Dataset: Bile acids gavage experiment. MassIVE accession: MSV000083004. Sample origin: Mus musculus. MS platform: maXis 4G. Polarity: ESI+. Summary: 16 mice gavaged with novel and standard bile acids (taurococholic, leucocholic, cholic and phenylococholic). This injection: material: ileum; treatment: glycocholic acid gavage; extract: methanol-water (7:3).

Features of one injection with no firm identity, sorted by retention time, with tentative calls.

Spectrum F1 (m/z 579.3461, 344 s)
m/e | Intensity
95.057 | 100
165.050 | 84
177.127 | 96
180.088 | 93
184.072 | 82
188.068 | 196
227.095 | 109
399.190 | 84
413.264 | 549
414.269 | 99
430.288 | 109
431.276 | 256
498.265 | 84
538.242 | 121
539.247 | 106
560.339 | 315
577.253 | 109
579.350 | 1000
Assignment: Best ion formula, uncertain: C33H49NNaO6+. The selected precursor is its M+1 isotope peak.

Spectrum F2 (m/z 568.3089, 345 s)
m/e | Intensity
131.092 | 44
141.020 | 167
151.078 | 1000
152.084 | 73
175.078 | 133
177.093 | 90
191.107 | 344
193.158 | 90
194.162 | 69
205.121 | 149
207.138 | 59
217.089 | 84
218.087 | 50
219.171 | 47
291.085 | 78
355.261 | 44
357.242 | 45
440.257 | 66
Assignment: Composition C29H46NO10+; not identified further. This scan alone may not settle the call. Much of the strong signal is not assigned to this ion.

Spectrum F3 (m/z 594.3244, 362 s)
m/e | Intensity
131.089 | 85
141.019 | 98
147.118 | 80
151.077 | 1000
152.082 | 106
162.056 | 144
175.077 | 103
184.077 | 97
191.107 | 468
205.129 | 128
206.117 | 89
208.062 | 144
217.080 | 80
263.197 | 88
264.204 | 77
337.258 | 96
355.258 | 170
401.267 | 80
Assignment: Small ions: 141.019 C6H5O4+. No confident formula. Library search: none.

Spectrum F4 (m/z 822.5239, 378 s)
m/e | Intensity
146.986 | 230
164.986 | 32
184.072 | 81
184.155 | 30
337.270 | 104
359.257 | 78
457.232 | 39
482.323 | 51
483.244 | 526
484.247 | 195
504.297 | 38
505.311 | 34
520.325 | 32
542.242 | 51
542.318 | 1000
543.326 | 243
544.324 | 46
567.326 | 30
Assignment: Best ion formula, uncertain: C45H77NO10P+. The call may need more than this one scan.

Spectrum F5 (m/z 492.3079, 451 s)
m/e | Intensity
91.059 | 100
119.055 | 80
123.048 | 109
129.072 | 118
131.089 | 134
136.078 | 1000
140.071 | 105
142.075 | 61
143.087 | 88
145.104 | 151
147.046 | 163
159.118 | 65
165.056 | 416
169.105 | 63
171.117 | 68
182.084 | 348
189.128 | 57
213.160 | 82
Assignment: Composition C31H42NO4+; not identified further. This scan alone may not settle the call. Much of the strong signal is not assigned to this ion.

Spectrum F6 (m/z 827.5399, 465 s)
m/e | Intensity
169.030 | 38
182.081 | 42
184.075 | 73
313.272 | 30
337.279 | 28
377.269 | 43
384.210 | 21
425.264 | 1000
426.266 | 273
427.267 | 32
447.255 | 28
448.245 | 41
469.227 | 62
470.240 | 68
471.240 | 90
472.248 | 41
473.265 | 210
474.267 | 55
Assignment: Composition C50H76NaO8+; not identified further.

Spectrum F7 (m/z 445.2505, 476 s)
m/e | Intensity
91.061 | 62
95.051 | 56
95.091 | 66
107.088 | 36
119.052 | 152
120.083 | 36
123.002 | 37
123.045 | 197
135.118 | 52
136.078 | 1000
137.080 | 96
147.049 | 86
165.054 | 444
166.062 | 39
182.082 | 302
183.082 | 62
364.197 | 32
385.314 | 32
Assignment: Small ions: 135.118 C10H15+, 123.045 C7H7O2+. No confident formula. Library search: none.

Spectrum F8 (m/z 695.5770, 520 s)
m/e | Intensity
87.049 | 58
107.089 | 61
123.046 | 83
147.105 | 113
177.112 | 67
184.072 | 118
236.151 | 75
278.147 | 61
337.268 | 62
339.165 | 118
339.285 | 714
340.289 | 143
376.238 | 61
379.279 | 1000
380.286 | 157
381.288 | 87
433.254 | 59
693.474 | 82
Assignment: No confident formula. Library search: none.

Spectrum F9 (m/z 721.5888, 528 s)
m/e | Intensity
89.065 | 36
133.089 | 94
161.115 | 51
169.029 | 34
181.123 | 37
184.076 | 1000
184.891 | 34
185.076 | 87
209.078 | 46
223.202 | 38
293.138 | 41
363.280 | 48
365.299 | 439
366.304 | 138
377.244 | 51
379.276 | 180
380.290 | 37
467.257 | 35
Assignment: Ion C40H83NO7P+, likely [M+H]+ of C40H82NO7P; structure open. The selected precursor is its M+1 isotope peak.

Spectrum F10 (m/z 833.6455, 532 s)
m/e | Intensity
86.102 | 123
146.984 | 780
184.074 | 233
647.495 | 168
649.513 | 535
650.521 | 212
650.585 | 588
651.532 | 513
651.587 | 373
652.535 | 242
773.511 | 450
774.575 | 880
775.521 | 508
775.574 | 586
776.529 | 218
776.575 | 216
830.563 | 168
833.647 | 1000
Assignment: Precursor loses C3H9N to 774.575. No confident formula. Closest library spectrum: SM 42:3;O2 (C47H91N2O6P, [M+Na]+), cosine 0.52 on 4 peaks; too weak to name it.

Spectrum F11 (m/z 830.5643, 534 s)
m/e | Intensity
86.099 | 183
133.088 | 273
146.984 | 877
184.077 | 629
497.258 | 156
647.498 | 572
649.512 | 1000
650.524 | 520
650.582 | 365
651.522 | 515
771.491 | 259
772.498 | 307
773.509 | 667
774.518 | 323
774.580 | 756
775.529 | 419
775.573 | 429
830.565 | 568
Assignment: Probably PC 38:5, C46H82NO8P, as [M+Na]+. This scan alone may not settle the call.

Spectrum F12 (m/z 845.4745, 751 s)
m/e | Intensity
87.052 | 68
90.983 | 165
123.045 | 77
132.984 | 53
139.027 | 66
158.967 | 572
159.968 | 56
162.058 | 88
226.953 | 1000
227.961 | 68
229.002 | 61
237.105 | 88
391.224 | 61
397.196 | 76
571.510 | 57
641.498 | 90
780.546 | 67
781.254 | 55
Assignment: Small ions: 123.045 C7H7O2+. No confident formula. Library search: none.
